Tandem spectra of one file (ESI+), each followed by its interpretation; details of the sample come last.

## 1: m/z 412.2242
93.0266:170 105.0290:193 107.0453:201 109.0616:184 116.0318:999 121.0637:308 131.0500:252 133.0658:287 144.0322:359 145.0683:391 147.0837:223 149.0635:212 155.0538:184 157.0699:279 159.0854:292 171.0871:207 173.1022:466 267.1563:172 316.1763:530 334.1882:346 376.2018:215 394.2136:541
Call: Precursor loses H2O to 394.2136, 2 H2O to 376.2018. Small ions: 171.0871 C6H11N4O2+. Observed at 164 s.

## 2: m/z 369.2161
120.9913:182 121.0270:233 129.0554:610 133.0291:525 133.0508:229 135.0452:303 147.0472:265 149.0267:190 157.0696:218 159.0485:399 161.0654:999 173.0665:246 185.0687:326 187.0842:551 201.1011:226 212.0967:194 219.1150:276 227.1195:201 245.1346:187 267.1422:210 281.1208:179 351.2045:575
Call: Precursor loses H2O to 351.2045. Small ions: 133.0508 C6H5N4+. Observed at 169 s.

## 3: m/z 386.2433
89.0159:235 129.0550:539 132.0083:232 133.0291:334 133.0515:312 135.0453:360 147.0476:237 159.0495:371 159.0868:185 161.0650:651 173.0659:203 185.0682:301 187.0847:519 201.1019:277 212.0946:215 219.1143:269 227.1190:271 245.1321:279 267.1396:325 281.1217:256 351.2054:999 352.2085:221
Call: Precursor loses H2O + NH3 to 351.2054. Small ions: 129.0550 C6H9O3+. Observed at 170 s.

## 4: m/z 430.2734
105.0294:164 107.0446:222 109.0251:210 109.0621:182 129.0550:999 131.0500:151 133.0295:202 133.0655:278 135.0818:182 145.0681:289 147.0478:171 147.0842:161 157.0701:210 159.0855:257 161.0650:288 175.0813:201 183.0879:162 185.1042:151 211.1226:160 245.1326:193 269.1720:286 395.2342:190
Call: Small ions: 129.0550 C6H9O3+. Observed at 171 s.

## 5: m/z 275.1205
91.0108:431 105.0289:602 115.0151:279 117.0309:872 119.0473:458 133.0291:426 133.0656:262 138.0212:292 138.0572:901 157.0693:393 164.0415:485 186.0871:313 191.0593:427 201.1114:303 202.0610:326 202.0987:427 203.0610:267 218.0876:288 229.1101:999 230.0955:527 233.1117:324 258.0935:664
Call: Likely metal adduct ion. Estimated probability 0.53. Observed at 171 s.

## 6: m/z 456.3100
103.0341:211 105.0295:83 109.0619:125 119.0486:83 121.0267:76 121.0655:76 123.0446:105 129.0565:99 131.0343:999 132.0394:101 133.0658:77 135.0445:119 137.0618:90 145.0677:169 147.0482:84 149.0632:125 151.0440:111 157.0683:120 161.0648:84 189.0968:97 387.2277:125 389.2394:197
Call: Small ions: 131.0343 C5H7O4+. Observed at 174 s.

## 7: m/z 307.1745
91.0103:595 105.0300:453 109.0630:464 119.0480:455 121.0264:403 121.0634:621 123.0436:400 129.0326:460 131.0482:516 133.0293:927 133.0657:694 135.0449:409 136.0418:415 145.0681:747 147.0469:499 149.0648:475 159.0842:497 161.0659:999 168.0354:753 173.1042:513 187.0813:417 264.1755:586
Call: Unknown. Observed at 177 s.

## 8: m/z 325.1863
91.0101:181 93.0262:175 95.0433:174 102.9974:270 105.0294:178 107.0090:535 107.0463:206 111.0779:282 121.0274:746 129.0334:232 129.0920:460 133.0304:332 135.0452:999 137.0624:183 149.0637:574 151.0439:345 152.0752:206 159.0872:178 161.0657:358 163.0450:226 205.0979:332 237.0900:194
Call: Not annotated. Observed at 181 s.

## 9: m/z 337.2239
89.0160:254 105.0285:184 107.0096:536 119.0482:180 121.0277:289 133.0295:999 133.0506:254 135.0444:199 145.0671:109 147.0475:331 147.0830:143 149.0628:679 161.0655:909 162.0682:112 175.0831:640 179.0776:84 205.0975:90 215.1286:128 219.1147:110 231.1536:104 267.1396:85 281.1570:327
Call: Small ions: 133.0506 C6H5N4+. Observed at 184 s.

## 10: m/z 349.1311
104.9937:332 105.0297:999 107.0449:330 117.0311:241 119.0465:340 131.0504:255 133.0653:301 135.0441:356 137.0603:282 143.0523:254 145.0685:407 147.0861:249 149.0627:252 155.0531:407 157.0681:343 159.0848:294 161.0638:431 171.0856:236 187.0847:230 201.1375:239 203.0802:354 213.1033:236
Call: Unassigned. Observed at 187 s.

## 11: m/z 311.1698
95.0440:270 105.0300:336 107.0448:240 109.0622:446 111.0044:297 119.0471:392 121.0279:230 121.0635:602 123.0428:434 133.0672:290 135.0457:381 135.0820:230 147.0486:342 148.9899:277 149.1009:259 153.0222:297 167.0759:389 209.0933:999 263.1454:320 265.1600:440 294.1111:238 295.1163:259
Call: Not annotated. Observed at 190 s.

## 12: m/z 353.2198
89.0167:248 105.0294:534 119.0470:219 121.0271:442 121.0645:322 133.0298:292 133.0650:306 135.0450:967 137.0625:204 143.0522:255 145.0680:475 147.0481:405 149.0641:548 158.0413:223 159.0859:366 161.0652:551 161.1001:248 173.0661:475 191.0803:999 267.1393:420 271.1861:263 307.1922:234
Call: Small ions: 121.0645 C8H9O+. Observed at 191 s.

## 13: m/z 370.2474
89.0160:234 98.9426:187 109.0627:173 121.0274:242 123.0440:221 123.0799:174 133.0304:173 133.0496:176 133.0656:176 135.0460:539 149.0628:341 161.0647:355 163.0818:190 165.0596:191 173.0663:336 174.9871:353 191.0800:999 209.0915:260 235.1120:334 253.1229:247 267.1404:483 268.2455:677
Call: Small ions: 133.0496 C5H9O4+, 123.0440 C7H7O2+. Observed at 192 s.

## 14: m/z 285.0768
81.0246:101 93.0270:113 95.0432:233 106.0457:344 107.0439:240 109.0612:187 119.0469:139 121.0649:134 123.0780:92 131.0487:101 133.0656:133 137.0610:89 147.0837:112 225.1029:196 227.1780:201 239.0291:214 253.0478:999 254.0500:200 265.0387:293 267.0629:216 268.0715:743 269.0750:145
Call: Small ions: 131.0487 C9H7O+, 121.0649 C8H9O+. Observed at 194 s.

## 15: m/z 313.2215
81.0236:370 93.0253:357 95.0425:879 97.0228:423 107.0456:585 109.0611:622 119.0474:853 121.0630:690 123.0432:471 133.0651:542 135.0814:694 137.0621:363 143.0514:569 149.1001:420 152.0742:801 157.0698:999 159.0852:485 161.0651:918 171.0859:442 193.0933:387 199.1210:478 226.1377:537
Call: No annotation. Observed at 196 s.

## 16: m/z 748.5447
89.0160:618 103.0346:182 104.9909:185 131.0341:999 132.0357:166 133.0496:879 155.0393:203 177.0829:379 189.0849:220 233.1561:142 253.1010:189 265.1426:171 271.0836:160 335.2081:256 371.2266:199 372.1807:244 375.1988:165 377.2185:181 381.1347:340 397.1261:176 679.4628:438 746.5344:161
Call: Small ions: 133.0496 C5H9O4+, 131.0341 C5H7O4+. Observed at 202 s.

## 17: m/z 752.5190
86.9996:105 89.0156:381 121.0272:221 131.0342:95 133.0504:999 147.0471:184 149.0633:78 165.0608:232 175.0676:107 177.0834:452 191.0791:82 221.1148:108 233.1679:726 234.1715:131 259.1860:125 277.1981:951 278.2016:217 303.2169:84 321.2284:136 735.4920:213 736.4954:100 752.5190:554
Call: Precursor loses NH3 to 735.4920. Small ions: 133.0504 C6H5N4+, 131.0342 C5H7O4+. Observed at 208 s.

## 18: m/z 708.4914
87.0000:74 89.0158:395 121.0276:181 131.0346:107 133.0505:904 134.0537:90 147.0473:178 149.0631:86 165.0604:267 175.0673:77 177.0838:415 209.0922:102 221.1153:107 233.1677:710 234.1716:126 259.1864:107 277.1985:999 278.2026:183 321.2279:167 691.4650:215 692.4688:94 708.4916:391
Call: Precursor loses NH3 to 691.4650. Small ions: 133.0505 C6H5N4+. Observed at 209 s.

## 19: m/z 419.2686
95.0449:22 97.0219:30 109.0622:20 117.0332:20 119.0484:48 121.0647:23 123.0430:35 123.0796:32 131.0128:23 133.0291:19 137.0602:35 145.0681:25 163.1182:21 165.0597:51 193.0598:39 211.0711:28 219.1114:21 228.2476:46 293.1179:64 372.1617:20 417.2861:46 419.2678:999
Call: Small ions: 137.0602 C8H9O2+, 121.0647 C8H9O+. Observed at 220 s.

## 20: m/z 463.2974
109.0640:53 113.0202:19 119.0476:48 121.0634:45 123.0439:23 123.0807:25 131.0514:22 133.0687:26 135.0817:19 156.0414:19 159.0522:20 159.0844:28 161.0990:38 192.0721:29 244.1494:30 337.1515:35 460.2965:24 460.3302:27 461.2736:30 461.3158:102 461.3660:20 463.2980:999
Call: Small ions: 123.0807 C8H11O+, 123.0439 C7H7O2+. Observed at 220 s.

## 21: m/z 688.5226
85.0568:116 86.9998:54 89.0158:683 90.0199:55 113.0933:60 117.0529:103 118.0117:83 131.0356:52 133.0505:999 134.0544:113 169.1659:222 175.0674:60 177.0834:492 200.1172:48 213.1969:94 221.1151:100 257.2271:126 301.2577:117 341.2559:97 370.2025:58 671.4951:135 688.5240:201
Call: Precursor loses NH3 to 671.4951. Small ions: 133.0505 C6H5N4+. Observed at 221 s.

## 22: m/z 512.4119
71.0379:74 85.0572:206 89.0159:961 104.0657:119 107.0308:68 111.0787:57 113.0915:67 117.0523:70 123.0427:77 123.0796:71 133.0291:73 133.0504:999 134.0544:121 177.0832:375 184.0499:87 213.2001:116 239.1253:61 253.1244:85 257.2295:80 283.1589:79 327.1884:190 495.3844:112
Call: Precursor loses NH3 to 495.3844. Small ions: 133.0504 C6H5N4+. Observed at 223 s.

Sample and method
Species: Pseudo-nitzschia multistriata
MS platform: impact HD
Preparation in this study: Cells dried and extracted with methanol; supernatants extracted by C18 solid phase extraction and eluted with methanol. UPLC Kinetex C18 column, Bruker Maxis Impact Q-TOF, ESI positive mode.
Study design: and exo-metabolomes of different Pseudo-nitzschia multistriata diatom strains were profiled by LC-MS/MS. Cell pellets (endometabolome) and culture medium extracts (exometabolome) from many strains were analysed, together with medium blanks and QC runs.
Extract: methanol; C18 solid phase extraction
Material: culture supernatant (exometabolome)
Title: Pseudo-nitzschia multistriata
Accession: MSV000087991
